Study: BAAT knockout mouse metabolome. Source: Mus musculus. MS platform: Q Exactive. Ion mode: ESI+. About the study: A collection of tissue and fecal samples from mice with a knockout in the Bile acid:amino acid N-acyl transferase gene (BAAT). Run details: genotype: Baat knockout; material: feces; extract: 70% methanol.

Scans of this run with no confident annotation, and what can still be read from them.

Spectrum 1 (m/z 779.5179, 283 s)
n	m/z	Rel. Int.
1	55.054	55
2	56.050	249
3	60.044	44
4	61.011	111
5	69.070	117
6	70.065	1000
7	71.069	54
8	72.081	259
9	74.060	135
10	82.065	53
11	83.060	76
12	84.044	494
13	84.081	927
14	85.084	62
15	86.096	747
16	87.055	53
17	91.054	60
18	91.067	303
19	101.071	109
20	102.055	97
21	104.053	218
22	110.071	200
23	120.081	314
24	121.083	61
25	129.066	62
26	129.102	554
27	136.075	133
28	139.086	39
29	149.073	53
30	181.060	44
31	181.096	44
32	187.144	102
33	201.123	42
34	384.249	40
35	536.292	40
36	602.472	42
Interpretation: Fragments with one fitting formula: 136.075 C8H10NO+, 129.066 C5H9N2O2+, 110.071 C5H8N3+, 102.055 C4H8NO2+, 101.071 C4H9N2O+, 91.054 C7H7+, 87.055 C3H7N2O+, 86.096 C5H12N+, 84.081 C5H10N+, 84.044 C4H6NO+, 83.060 C4H7N2+, 82.065 C5H8N+, 74.060 C3H8NO+, 72.081 C4H10N+, 70.065 C4H8N+, 69.070 C5H9+, 56.050 C3H6N+, 55.054 C4H7+. No formula scored well. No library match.

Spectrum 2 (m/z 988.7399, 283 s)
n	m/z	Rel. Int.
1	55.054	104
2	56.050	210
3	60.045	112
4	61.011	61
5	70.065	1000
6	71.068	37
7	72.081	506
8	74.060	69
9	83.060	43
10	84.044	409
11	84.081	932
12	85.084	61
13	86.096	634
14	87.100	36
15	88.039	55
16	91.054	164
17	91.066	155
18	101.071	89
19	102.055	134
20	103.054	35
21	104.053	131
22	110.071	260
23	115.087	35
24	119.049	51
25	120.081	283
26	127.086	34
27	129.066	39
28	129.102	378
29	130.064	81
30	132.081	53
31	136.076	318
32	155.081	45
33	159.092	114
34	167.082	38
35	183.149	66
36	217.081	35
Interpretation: Fragments with one fitting formula: 159.092 C10H11N2+, 136.076 C8H10NO+, 132.081 C9H10N+, 130.064 C9H8N+, 110.071 C5H8N3+, 102.055 C4H8NO2+, 101.071 C4H9N2O+, 91.054 C7H7+, 88.039 C3H6NO2+, 86.096 C5H12N+, 84.081 C5H10N+, 84.044 C4H6NO+, 74.060 C3H8NO+, 72.081 C4H10N+, 70.065 C4H8N+, 60.045 C2H6NO+, 56.050 C3H6N+, 55.054 C4H7+. No formula scored well. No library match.

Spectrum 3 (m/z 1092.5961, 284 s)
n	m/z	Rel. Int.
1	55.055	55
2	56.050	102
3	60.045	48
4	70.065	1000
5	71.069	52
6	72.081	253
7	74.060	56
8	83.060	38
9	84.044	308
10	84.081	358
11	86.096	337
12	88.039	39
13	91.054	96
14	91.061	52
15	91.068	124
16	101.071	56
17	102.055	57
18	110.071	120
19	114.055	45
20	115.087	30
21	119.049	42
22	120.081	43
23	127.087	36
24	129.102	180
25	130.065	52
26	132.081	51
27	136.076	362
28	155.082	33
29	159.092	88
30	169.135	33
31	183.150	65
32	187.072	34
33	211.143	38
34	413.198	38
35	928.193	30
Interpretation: Fragments with one fitting formula: 136.076 C8H10NO+, 132.081 C9H10N+, 130.065 C9H8N+, 110.071 C5H8N3+, 102.055 C4H8NO2+, 101.071 C4H9N2O+, 91.054 C7H7+, 86.096 C5H12N+, 84.081 C5H10N+, 84.044 C4H6NO+, 74.060 C3H8NO+, 72.081 C4H10N+, 70.065 C4H8N+, 56.050 C3H6N+, 55.055 C4H7+. No formula scored well. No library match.

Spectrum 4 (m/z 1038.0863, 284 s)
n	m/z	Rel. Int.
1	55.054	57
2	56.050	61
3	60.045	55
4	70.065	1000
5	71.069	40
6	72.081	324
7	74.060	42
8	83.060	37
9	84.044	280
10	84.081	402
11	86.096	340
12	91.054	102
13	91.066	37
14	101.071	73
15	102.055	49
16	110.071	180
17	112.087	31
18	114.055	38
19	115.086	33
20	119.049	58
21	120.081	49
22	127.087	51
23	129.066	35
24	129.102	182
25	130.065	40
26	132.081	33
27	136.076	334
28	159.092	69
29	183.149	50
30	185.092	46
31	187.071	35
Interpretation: Fragments with one fitting formula: 159.092 C10H11N2+, 136.076 C8H10NO+, 127.087 C6H11N2O+, 110.071 C5H8N3+, 101.071 C4H9N2O+, 91.054 C7H7+, 86.096 C5H12N+, 84.081 C5H10N+, 84.044 C4H6NO+, 72.081 C4H10N+, 70.065 C4H8N+, 60.045 C2H6NO+, 56.050 C3H6N+, 55.054 C4H7+. No formula scored well. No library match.

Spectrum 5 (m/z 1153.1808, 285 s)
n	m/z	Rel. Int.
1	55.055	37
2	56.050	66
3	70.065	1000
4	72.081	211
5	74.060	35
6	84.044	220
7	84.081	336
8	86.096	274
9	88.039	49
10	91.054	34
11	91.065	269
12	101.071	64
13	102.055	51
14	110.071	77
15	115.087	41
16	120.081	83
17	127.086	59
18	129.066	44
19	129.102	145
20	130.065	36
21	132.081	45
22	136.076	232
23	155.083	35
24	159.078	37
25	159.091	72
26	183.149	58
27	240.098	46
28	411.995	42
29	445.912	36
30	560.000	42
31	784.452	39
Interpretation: Fragments with one fitting formula: 159.091 C10H11N2+, 136.076 C8H10NO+, 127.086 C6H11N2O+, 110.071 C5H8N3+, 102.055 C4H8NO2+, 101.071 C4H9N2O+, 86.096 C5H12N+, 84.081 C5H10N+, 84.044 C4H6NO+, 72.081 C4H10N+, 70.065 C4H8N+, 56.050 C3H6N+. No formula scored well. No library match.

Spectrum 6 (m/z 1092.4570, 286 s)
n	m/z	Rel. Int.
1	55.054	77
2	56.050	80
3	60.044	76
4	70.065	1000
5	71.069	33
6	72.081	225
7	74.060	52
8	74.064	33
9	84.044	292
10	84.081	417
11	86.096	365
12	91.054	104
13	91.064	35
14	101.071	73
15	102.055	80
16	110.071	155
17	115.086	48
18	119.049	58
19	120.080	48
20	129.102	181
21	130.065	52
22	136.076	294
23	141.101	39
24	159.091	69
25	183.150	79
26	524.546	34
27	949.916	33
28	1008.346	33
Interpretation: Fragments with one fitting formula: 159.091 C10H11N2+, 136.076 C8H10NO+, 130.065 C9H8N+, 110.071 C5H8N3+, 102.055 C4H8NO2+, 101.071 C4H9N2O+, 91.054 C7H7+, 86.096 C5H12N+, 84.081 C5H10N+, 84.044 C4H6NO+, 74.060 C3H8NO+, 72.081 C4H10N+, 70.065 C4H8N+, 60.044 C2H6NO+, 56.050 C3H6N+, 55.054 C4H7+. No formula scored well. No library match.

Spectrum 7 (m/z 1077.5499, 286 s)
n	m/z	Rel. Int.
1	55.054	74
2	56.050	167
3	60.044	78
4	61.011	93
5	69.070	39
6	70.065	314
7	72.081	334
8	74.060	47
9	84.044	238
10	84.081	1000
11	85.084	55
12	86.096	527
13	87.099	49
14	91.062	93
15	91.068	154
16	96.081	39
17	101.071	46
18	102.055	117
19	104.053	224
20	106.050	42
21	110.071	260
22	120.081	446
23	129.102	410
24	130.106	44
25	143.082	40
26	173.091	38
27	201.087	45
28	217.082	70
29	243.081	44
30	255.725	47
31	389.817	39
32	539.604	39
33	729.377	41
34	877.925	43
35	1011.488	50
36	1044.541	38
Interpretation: Best ion formula, uncertain: C55H73N12O11+. (p = 0.79).
Peaks:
  217.082: C8H13N2O5+
  110.071: C5H8N3+
  106.050: C3H8NO3+
  102.055: C4H8NO2+
  101.071: C4H9N2O+
  86.096: C5H12N+
  84.081: C5H10N+
  84.044: C4H6NO+
  74.060: C3H8NO+
  72.081: C4H10N+
  70.065: C4H8N+
  60.044: C2H6NO+
  56.050: C3H6N+
  55.054: C4H7+

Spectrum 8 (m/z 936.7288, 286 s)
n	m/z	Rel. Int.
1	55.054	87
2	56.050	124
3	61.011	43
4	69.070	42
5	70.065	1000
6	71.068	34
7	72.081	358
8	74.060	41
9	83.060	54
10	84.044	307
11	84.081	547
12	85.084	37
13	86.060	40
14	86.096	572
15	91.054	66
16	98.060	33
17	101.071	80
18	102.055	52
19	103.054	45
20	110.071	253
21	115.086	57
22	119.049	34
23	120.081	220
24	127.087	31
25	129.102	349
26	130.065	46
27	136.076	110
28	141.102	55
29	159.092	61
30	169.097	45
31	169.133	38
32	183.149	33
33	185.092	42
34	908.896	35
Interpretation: Fragments with one fitting formula: 141.102 C7H13N2O+, 136.076 C8H10NO+, 115.086 C5H11N2O+, 110.071 C5H8N3+, 102.055 C4H8NO2+, 101.071 C4H9N2O+, 91.054 C7H7+, 86.096 C5H12N+, 84.081 C5H10N+, 84.044 C4H6NO+, 83.060 C4H7N2+, 72.081 C4H10N+, 70.065 C4H8N+, 56.050 C3H6N+, 55.054 C4H7+. No formula scored well. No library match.

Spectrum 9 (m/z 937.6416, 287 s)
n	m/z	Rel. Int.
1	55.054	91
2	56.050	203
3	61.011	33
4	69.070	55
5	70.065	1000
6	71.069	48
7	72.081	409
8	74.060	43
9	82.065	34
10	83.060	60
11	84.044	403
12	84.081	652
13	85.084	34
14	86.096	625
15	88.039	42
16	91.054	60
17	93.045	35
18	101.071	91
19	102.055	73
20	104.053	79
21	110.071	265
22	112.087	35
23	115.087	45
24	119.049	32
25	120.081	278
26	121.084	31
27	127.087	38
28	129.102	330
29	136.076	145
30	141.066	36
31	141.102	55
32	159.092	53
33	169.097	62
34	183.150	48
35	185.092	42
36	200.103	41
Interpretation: Fragments with one fitting formula: 169.097 C8H13N2O2+, 159.092 C10H11N2+, 141.102 C7H13N2O+, 136.076 C8H10NO+, 110.071 C5H8N3+, 102.055 C4H8NO2+, 101.071 C4H9N2O+, 91.054 C7H7+, 86.096 C5H12N+, 84.081 C5H10N+, 84.044 C4H6NO+, 83.060 C4H7N2+, 72.081 C4H10N+, 70.065 C4H8N+, 69.070 C5H9+, 56.050 C3H6N+, 55.054 C4H7+. No formula scored well. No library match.

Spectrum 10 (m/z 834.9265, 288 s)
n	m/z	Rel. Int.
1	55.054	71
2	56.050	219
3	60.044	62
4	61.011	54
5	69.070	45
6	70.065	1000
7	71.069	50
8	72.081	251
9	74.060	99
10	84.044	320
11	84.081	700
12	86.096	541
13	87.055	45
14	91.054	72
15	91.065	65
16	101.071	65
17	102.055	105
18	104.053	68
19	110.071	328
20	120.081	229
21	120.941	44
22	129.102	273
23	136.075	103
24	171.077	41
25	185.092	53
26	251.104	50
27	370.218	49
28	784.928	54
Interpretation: Fragments with one fitting formula: 136.075 C8H10NO+, 110.071 C5H8N3+, 102.055 C4H8NO2+, 101.071 C4H9N2O+, 91.054 C7H7+, 86.096 C5H12N+, 84.081 C5H10N+, 84.044 C4H6NO+, 74.060 C3H8NO+, 72.081 C4H10N+, 70.065 C4H8N+, 60.044 C2H6NO+, 56.050 C3H6N+, 55.054 C4H7+. No formula scored well. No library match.

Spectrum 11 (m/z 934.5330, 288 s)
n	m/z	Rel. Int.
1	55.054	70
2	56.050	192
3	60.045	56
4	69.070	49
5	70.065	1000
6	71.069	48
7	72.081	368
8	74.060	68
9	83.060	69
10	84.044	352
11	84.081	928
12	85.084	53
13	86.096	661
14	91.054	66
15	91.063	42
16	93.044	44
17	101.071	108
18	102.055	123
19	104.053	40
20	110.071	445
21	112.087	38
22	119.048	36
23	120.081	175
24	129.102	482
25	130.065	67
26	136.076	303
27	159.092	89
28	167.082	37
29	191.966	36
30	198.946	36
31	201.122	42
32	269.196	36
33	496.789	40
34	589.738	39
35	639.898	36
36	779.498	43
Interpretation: Fragments with one fitting formula: 159.092 C10H11N2+, 136.076 C8H10NO+, 130.065 C9H8N+, 110.071 C5H8N3+, 102.055 C4H8NO2+, 101.071 C4H9N2O+, 91.054 C7H7+, 86.096 C5H12N+, 84.081 C5H10N+, 84.044 C4H6NO+, 83.060 C4H7N2+, 74.060 C3H8NO+, 72.081 C4H10N+, 70.065 C4H8N+, 60.045 C2H6NO+, 56.050 C3H6N+, 55.054 C4H7+. No formula scored well. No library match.

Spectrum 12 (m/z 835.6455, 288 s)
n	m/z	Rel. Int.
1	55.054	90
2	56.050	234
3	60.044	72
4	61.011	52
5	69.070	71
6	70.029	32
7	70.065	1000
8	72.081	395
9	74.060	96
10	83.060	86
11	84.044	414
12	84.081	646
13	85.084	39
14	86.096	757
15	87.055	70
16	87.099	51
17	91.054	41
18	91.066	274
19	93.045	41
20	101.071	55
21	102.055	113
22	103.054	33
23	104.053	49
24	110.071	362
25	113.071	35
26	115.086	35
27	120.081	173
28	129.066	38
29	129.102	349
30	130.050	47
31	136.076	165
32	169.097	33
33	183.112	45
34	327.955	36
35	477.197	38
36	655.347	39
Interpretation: Fragments with one fitting formula: 136.076 C8H10NO+, 110.071 C5H8N3+, 102.055 C4H8NO2+, 101.071 C4H9N2O+, 87.055 C3H7N2O+, 86.096 C5H12N+, 84.081 C5H10N+, 84.044 C4H6NO+, 83.060 C4H7N2+, 74.060 C3H8NO+, 72.081 C4H10N+, 70.065 C4H8N+, 69.070 C5H9+, 60.044 C2H6NO+, 56.050 C3H6N+, 55.054 C4H7+. No formula scored well. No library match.

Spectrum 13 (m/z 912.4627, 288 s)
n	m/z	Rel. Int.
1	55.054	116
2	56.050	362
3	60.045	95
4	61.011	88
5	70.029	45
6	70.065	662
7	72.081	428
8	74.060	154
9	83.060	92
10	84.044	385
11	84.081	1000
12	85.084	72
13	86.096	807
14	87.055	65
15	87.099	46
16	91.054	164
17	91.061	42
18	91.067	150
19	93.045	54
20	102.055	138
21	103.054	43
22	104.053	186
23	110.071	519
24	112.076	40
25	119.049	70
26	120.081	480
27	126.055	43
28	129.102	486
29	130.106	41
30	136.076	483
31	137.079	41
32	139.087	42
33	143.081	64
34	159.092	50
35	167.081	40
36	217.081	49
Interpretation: Fragments with one fitting formula: 143.081 C6H11N2O2+, 136.076 C8H10NO+, 110.071 C5H8N3+, 102.055 C4H8NO2+, 93.045 C5H5N2+, 91.054 C7H7+, 87.055 C3H7N2O+, 86.096 C5H12N+, 84.081 C5H10N+, 84.044 C4H6NO+, 83.060 C4H7N2+, 74.060 C3H8NO+, 72.081 C4H10N+, 70.065 C4H8N+, 60.045 C2H6NO+, 56.050 C3H6N+, 55.054 C4H7+. No formula scored well. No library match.

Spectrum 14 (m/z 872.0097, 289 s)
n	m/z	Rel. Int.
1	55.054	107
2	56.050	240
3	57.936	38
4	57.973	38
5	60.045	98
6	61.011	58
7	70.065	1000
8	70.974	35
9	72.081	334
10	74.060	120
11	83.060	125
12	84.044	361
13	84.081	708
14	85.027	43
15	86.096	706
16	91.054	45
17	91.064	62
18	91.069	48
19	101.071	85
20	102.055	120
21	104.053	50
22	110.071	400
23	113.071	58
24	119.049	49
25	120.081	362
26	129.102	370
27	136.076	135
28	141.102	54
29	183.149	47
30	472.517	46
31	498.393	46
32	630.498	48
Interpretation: Fragments with one fitting formula: 141.102 C7H13N2O+, 136.076 C8H10NO+, 113.071 C5H9N2O+, 110.071 C5H8N3+, 102.055 C4H8NO2+, 101.071 C4H9N2O+, 86.096 C5H12N+, 84.081 C5H10N+, 84.044 C4H6NO+, 83.060 C4H7N2+, 74.060 C3H8NO+, 72.081 C4H10N+, 70.065 C4H8N+, 60.045 C2H6NO+, 56.050 C3H6N+, 55.054 C4H7+. No formula scored well. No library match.

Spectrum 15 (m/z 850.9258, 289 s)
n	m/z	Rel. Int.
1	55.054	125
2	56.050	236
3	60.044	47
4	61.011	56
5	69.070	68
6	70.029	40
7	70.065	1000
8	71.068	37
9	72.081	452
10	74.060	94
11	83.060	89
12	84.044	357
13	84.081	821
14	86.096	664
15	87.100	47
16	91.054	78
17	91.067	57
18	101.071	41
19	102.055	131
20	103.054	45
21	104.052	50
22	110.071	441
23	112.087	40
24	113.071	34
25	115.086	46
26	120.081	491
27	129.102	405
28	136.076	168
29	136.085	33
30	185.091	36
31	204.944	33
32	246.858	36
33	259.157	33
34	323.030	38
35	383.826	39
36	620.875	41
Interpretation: Fragments with one fitting formula: 136.076 C8H10NO+, 110.071 C5H8N3+, 102.055 C4H8NO2+, 91.054 C7H7+, 86.096 C5H12N+, 84.081 C5H10N+, 84.044 C4H6NO+, 83.060 C4H7N2+, 74.060 C3H8NO+, 72.081 C4H10N+, 70.065 C4H8N+, 69.070 C5H9+, 56.050 C3H6N+, 55.054 C4H7+. No formula scored well. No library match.

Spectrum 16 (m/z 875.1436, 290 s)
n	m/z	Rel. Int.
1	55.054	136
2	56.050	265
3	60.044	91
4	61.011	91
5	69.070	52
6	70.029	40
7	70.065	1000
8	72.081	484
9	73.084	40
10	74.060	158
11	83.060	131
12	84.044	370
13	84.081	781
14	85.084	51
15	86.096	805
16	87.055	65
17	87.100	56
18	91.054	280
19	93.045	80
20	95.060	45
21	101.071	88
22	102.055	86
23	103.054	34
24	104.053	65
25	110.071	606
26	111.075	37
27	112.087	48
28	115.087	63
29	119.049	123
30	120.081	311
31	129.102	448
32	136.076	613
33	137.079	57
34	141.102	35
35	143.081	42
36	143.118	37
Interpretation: Fragments with one fitting formula: 136.076 C8H10NO+, 115.087 C5H11N2O+, 110.071 C5H8N3+, 102.055 C4H8NO2+, 101.071 C4H9N2O+, 93.045 C5H5N2+, 91.054 C7H7+, 87.055 C3H7N2O+, 86.096 C5H12N+, 84.081 C5H10N+, 84.044 C4H6NO+, 83.060 C4H7N2+, 74.060 C3H8NO+, 72.081 C4H10N+, 70.065 C4H8N+, 69.070 C5H9+, 60.044 C2H6NO+, 56.050 C3H6N+, 55.054 C4H7+. No formula scored well. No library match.
